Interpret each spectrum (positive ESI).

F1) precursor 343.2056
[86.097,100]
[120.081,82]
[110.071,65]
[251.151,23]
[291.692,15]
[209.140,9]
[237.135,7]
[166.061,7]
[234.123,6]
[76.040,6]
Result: Likely formula C16H27N3O5 ([M+H]+, ion C16H28N3O5+). The selected precursor is its M+1 isotope peak. Eluted at 271 s.

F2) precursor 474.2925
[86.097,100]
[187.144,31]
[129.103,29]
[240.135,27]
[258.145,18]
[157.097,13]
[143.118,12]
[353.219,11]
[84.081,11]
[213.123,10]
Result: Tentative composition C21H40N5O7+. The call may need more than this one scan. Eluted at 259 s.
Peaks:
m/z 84.081 C5H10N+
m/z 86.097 C5H12N+
m/z 129.103 C6H13N2O+
m/z 143.118 C7H15N2O+
m/z 157.097 C7H13N2O2+
m/z 187.144 C9H19N2O2+
m/z 240.135 C11H18N3O3+
m/z 258.145 C11H20N3O4+
m/z 353.219 C17H29N4O4+

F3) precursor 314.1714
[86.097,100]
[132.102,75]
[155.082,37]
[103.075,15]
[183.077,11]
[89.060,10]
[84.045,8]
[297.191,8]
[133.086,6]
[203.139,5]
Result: Likely formula C14H23N3O5 ([M+H]+, ion C14H24N3O5+). Eluted at 221 s.
Candidates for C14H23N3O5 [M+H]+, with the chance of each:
8% CCC(C)C(NC(=O)C(C)NC(=O)C1CCC(=O)N1)C(=O)O (in silico)
3% CC(C)CC(NC(=O)C(C)NC(=O)C1CCC(=O)N1)C(=O)O (in silico)
89% not listed
Peaks:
m/z 84.045 C4H6NO+
m/z 86.097 C5H12N+
m/z 89.060 C4H9O2+
m/z 103.075 C5H11O2+
m/z 132.102 C6H14NO2+
m/z 133.086 C6H13O3+
m/z 155.082 C7H11N2O2+
m/z 183.077 C8H11N2O3+
m/z 203.139 C9H19N2O3+

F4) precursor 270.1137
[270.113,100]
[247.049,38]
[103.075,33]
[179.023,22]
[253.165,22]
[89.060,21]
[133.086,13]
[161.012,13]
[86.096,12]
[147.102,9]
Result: Likely formula C11H21NO3S ([M+Na]+, ion C11H21NNaO3S+). Likely class: Carboxylic acids and derivatives. Another ion of the same compound would help confirm this. Eluted at 197 s.
Peaks:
m/z 86.096 C5H12N+
m/z 103.075 C5H11O2+
m/z 147.102 C7H15O3+
m/z 270.113 C11H21NNaO3S+ precursor

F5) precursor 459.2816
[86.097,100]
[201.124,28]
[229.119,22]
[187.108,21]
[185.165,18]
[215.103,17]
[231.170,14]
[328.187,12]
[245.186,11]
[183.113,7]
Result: [M+H]+ of C21H38N4O7; a weak lead is CCC(C)C(N)C(=O)NC(CC(C)C)C(=O)NC(CC(=O)O)C(=O)NC(C(=O)O)C(C)C or something close to it. Likely class: Polypeptides. Eluted at 286 s.
Peaks:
m/z 86.097 C5H12N+
m/z 183.113 C9H15N2O2+
m/z 185.165 C10H21N2O+
m/z 187.108 C8H15N2O3+
m/z 201.124 C9H17N2O3+
m/z 215.103 C9H15N2O4+
m/z 229.119 C10H17N2O4+
m/z 231.170 C11H23N2O3+
m/z 245.186 C12H25N2O3+
m/z 328.187 C15H26N3O5+

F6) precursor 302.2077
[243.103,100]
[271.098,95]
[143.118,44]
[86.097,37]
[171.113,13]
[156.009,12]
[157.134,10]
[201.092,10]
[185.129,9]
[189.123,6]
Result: Composition C14H28N3O4+; not identified further. A better scan would help confirm this. Eluted at 200 s.

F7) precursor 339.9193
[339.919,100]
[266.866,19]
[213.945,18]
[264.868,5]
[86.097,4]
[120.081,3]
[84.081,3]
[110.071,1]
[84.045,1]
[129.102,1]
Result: By mass alone: 129.102 C6H13N2O+, 120.081 C8H10N+, 110.071 C5H8N3+, 86.097 C5H12N+, 84.081 C5H10N+, 84.045 C4H6NO+. Formula: undetermined. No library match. Eluted at 195 s.

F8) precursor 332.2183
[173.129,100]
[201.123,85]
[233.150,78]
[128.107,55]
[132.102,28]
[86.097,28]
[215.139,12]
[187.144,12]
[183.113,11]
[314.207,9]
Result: Likely formula C15H29N3O5 ([M+H]+, ion C15H30N3O5+). Likely class: Polypeptides. Eluted at 216 s.
Candidates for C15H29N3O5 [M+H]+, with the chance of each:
8% Val-Thr-Ile, CCC(C)C(NC(=O)C(NC(=O)C(N)C(C)C)C(C)O)C(=O)O
6% Val-Thr-Leu, CC(C)CC(NC(=O)C(NC(=O)C(N)C(C)C)C(C)O)C(=O)O
86% not listed
Peaks:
m/z 86.097 C5H12N+
m/z 128.107 C7H14NO+
m/z 132.102 C6H14NO2+
m/z 173.129 C8H17N2O2+
m/z 183.113 C9H15N2O2+
m/z 187.144 C9H19N2O2+
m/z 201.123 C9H17N2O3+
m/z 215.139 C10H19N2O3+
m/z 233.150 C10H21N2O4+ loss of C5H9NO
m/z 314.207 C15H28N3O4+ loss of H2O

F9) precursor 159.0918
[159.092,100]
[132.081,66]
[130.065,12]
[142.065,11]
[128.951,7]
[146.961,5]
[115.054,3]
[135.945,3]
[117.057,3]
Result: Likely formula C10H10N2 ([M+H]+, ion C10H11N2+). Eluted at 204 s.
Peaks:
m/z 115.054 C9H7+ loss of CH4N2
m/z 130.065 C9H8N+ loss of CH3N
m/z 132.081 C9H10N+ loss of HCN
m/z 142.065 C10H8N+ loss of NH3
m/z 159.092 C10H11N2+ precursor

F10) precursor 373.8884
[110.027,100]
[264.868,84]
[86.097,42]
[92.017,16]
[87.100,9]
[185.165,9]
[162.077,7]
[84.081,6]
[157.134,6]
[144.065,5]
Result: By mass alone: 162.077 C6H12NO4+, 144.065 C6H10NO3+, 86.097 C5H12N+, 84.081 C5H10N+. Formula: undetermined. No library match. Eluted at 217 s.

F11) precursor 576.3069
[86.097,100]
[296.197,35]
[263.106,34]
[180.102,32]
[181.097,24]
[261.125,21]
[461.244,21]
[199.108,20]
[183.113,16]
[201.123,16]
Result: Formula candidates: C33H42N3O6+, score 0.63. The first would be C33H41N3O6 as [M+H]+. Assuming C33H42N3O6+: peaks explained: 461.244 C28H33N2O4+, 296.197 C15H26N3O3+, 263.106 C18H15O2+, 201.123 C9H17N2O3+, 199.108 C9H15N2O3+, 183.113 C9H15N2O2+, 181.097 C9H13N2O2+, 180.102 C10H14NO2+, 86.097 C5H12N+. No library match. Eluted at 223 s.

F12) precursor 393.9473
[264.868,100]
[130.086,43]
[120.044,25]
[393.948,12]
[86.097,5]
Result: By mass alone: 130.086 C6H12NO2+, 86.097 C5H12N+. Formula: undetermined. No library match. Eluted at 245 s.

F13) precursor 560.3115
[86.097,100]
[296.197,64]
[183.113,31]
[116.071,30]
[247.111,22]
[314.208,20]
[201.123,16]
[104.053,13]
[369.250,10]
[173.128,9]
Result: Tentative composition C25H46N5O7S+. Eluted at 276 s.
Peaks:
m/z 86.097 C5H12N+
m/z 104.053 C4H10NS+
m/z 116.071 C5H10NO2+
m/z 173.128 C8H17N2O2+
m/z 183.113 C9H15N2O2+
m/z 201.123 C9H17N2O3+
m/z 296.197 C15H26N3O3+
m/z 314.208 C15H28N3O4+
m/z 369.250 C18H33N4O4+

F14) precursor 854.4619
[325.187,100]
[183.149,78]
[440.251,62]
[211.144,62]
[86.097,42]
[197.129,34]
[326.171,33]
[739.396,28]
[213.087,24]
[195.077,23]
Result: Tentative composition C38H64N9O13+. Eluted at 245 s.
Peaks:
m/z 86.097 C5H12N+
m/z 183.149 C10H19N2O+
m/z 195.077 C9H11N2O3+
m/z 197.129 C10H17N2O2+
m/z 211.144 C11H19N2O2+
m/z 213.087 C9H13N2O4+
m/z 325.187 C15H25N4O4+
m/z 326.171 C15H24N3O5+

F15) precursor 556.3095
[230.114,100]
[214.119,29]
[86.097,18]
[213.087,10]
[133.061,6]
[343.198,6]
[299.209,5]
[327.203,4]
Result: Likely formula C24H41N7O8 ([M+H]+, ion C24H42N7O8+). Likely class: Polypeptides. Eluted at 212 s.
Peaks:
m/z 86.097 C5H12N+
m/z 133.061 C4H9N2O3+
m/z 213.087 C9H13N2O4+
m/z 214.119 C9H16N3O3+
m/z 230.114 C9H16N3O4+
m/z 299.209 C14H27N4O3+
m/z 327.203 C15H27N4O4+
m/z 343.198 C15H27N4O5+

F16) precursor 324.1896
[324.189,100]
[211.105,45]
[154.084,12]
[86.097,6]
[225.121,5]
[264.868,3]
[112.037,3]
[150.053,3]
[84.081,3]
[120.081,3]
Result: Likely formula C14H27N3O4 ([M+Na]+, ion C14H27N3NaO4+). Eluted at 205 s.
Peaks:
m/z 84.081 C5H10N+
m/z 86.097 C5H12N+
m/z 112.037 C3H7NNaO2+
m/z 120.081 C8H10N+
m/z 150.053 C6H9NNaO2+
m/z 154.084 C6H13NNaO2+
m/z 211.105 C8H16N2NaO3+
m/z 225.121 C9H18N2NaO3+ loss of C5H9NO
m/z 324.189 C14H27N3NaO4+ precursor

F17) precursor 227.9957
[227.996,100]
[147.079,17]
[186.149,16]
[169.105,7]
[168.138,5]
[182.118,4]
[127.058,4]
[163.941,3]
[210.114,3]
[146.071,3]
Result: Formula: undetermined. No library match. Eluted at 291 s.

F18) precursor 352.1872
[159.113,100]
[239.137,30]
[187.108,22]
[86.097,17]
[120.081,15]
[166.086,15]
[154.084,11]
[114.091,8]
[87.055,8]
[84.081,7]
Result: Likely formula C17H25N3O5 ([M+H]+, ion C17H26N3O5+). Likely class: Polypeptides. Eluted at 234 s.
Candidates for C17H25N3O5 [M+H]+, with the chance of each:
24% Ser-Val-Phe, CC(C)C(NC(=O)C(N)CO)C(=O)NC(Cc1ccccc1)C(=O)O
4% Val-Ser-Phe, CC(C)C(N)C(=O)NC(CO)C(=O)NC(Cc1ccccc1)C(=O)O
72% not listed
Peaks:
m/z 84.081 C5H10N+
m/z 86.097 C5H12N+
m/z 87.055 C3H7N2O+
m/z 114.091 C6H12NO+
m/z 120.081 C8H10N+
m/z 159.113 C7H15N2O2+
m/z 166.086 C9H12NO2+
m/z 187.108 C8H15N2O3+

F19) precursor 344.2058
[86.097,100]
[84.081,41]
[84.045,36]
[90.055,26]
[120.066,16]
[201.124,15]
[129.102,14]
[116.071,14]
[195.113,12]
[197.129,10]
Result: By mass alone: 129.102 C6H13N2O+, 120.066 C4H10NO3+, 116.071 C5H10NO2+, 90.055 C3H8NO2+, 86.097 C5H12N+, 84.081 C5H10N+, 84.045 C4H6NO+. Formula: undetermined. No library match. Eluted at 193 s.

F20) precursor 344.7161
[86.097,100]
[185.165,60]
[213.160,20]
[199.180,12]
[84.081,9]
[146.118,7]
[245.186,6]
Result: By mass alone: 86.097 C5H12N+, 84.081 C5H10N+. Formula: undetermined. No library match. Eluted at 259 s.

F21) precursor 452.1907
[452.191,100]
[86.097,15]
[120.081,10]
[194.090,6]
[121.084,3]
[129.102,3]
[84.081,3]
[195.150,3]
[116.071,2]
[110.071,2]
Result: By mass alone: 129.102 C6H13N2O+, 120.081 C8H10N+, 116.071 C5H10NO2+, 110.071 C5H8N3+, 86.097 C5H12N+, 84.081 C5H10N+. Formula: undetermined. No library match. Eluted at 248 s.

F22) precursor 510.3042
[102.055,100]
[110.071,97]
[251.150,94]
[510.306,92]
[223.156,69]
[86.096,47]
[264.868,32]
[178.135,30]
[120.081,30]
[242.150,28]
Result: Likely formula C23H39N7O6 ([M+H]+, ion C23H40N7O6+). Eluted at 220 s.
Peaks:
m/z 86.096 C5H12N+
m/z 102.055 C4H8NO2+
m/z 110.071 C5H8N3+
m/z 120.081 C8H10N+
m/z 178.135 C10H16N3+
m/z 223.156 C11H19N4O+
m/z 242.150 C11H20N3O3+
m/z 251.150 C12H19N4O2+
m/z 510.306 C23H40N7O6+ precursor

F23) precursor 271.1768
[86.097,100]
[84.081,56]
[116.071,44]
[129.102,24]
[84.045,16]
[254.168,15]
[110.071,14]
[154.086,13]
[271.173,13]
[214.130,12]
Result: Tentative composition C12H23N4O3+. Eluted at 196 s.
Peaks:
m/z 84.045 C4H6NO+
m/z 84.081 C5H10N+
m/z 86.097 C5H12N+
m/z 110.071 C5H8N3+
m/z 116.071 C5H10NO2+
m/z 129.102 C6H13N2O+
m/z 154.086 C8H12NO2+

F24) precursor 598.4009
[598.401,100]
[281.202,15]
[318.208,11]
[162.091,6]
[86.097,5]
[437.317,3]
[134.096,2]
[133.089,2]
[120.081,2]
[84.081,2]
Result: By mass alone: 162.091 C10H12NO+, 134.096 C9H12N+, 120.081 C8H10N+, 86.097 C5H12N+, 84.081 C5H10N+. Formula: undetermined. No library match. Eluted at 272 s.

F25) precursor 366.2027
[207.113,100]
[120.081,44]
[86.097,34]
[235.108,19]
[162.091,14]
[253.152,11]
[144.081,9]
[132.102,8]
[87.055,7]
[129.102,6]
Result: Likely formula C18H27N3O5 ([M+H]+, ion C18H28N3O5+). Likely class: Polypeptides. Eluted at 279 s.
Candidates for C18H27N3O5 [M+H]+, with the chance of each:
20% Ser-Phe-Leu, CC(C)CC(NC(=O)C(Cc1ccccc1)NC(=O)C(N)CO)C(=O)O
14% Ser-Phe-Ile, CCC(C)C(NC(=O)C(Cc1ccccc1)NC(=O)C(N)CO)C(=O)O
66% not listed
Peaks:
m/z 86.097 C5H12N+
m/z 87.055 C3H7N2O+
m/z 120.081 C8H10N+
m/z 129.102 C6H13N2O+
m/z 132.102 C6H14NO2+
m/z 144.081 C10H10N+
m/z 162.091 C10H12NO+
m/z 207.113 C11H15N2O2+
m/z 235.108 C12H15N2O3+

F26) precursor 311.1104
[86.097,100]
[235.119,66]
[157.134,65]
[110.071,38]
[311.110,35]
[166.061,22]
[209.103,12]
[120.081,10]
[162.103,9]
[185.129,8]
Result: By mass alone: 162.103 C9H12N3+, 157.134 C8H17N2O+, 120.081 C8H10N+, 110.071 C5H8N3+, 86.097 C5H12N+. Formula: undetermined. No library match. Eluted at 225 s.

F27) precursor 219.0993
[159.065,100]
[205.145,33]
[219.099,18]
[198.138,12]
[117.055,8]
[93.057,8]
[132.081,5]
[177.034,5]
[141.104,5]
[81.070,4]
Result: Composition C11H16NaO3+; not identified further. Another ion of the same compound would help confirm this. Much of the strong signal is not assigned to this ion. Eluted at 299 s.

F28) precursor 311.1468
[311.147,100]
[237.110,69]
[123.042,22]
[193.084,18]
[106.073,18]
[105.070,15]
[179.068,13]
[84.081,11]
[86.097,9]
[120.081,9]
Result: By mass alone: 120.081 C8H10N+, 105.070 C8H9+, 86.097 C5H12N+, 84.081 C5H10N+. Formula: undetermined. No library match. Eluted at 266 s.

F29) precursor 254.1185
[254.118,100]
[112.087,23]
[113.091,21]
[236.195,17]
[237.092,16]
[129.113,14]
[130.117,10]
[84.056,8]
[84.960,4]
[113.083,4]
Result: Composition C11H21NNaO2S+; not identified further. Another ion of the same compound would help confirm this. Eluted at 298 s.

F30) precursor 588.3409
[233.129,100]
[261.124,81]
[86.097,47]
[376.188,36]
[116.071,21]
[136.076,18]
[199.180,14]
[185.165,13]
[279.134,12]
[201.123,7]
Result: By mass alone: 136.076 C8H10NO+, 116.071 C5H10NO2+, 86.097 C5H12N+. Formula candidates: C28H51N3O8P+, score 0.18. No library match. Eluted at 270 s.

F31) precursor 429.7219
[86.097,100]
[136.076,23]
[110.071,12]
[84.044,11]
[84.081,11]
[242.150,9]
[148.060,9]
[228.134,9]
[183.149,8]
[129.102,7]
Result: By mass alone: 148.060 C5H10NO4+, 136.076 C8H10NO+, 129.102 C6H13N2O+, 110.071 C5H8N3+, 86.097 C5H12N+, 84.081 C5H10N+, 84.044 C4H6NO+. Formula: undetermined. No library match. Eluted at 219 s.

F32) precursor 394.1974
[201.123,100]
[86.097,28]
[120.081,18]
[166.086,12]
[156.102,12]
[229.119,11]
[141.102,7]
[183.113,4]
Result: [M+H]+ of C19H27N3O6; a weak lead is Asp-Ile-Phe, CCC(C)C(NC(=O)C(N)CC(=O)O)C(=O)NC(Cc1ccccc1)C(=O)O or something close to it. Likely class: Polypeptides. Eluted at 281 s.
Candidates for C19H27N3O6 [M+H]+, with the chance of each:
52% Asp-Ile-Phe, CCC(C)C(NC(=O)C(N)CC(=O)O)C(=O)NC(Cc1ccccc1)C(=O)O
7% Asp-Leu-Phe, CC(C)CC(NC(=O)C(N)CC(=O)O)C(=O)NC(Cc1ccccc1)C(=O)O
41% not listed
Peaks:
m/z 86.097 C5H12N+
m/z 120.081 C8H10N+
m/z 141.102 C7H13N2O+
m/z 156.102 C8H14NO2+
m/z 166.086 C9H12NO2+
m/z 183.113 C9H15N2O2+
m/z 201.123 C9H17N2O3+
m/z 229.119 C10H17N2O4+

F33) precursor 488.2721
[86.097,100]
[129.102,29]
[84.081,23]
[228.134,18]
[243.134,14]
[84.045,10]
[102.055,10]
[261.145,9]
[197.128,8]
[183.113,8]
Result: Likely formula C21H37N5O8 ([M+H]+, ion C21H38N5O8+). Eluted at 214 s.
Peaks:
m/z 84.045 C4H6NO+
m/z 84.081 C5H10N+
m/z 86.097 C5H12N+
m/z 102.055 C4H8NO2+
m/z 129.102 C6H13N2O+
m/z 183.113 C9H15N2O2+
m/z 197.128 C10H17N2O2+
m/z 228.134 C10H18N3O3+
m/z 243.134 C11H19N2O4+
m/z 261.145 C11H21N2O5+

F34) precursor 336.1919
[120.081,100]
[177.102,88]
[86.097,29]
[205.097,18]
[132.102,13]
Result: Likely formula C17H25N3O4 ([M+H]+, ion C17H26N3O4+). Eluted at 283 s.
Candidates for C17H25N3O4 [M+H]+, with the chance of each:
20% Gly-Phe-Leu, CC(C)CC(NC(=O)C(Cc1ccccc1)NC(=O)CN)C(=O)O
6% Gly-Phe-Ile, CCC(C)C(NC(=O)C(Cc1ccccc1)NC(=O)CN)C(=O)O
3% Phe-Gly-Leu, CC(C)CC(NC(=O)CNC(=O)C(N)Cc1ccccc1)C(=O)O
71% not listed
Peaks:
m/z 86.097 C5H12N+
m/z 120.081 C8H10N+
m/z 132.102 C6H14NO2+
m/z 177.102 C10H13N2O+
m/z 205.097 C11H13N2O2+

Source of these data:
Species named by the depositors: Coral
Acquired on: Q Exactive
Dataset: Coral Organelles
